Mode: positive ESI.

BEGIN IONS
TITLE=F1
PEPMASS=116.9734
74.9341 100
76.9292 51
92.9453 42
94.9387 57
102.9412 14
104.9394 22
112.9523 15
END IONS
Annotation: Reads as inorganic or metal-containing ion. Eluted at 429 s.

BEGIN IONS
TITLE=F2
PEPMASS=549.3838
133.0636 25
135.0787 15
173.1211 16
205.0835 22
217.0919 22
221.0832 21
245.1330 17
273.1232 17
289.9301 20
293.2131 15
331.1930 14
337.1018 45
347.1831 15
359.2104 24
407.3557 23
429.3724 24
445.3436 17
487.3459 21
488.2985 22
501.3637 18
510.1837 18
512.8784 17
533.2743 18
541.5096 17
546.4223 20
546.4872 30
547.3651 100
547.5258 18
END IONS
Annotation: Ion formula probably C32H53O7+. This scan alone may not settle the call. Eluted at 316 s.

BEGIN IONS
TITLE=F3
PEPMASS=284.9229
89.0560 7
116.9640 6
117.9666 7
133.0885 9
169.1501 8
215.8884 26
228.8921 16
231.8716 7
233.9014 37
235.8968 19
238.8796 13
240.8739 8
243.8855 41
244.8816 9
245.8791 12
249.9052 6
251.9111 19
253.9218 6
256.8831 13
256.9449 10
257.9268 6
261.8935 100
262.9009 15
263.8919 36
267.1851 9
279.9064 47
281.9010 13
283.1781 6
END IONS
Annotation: Reads as inorganic or metal-containing ion. Eluted at 396 s.

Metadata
Source: Homo sapiens
MS platform: maXis
This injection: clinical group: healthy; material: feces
Dataset: DrugMetabolism
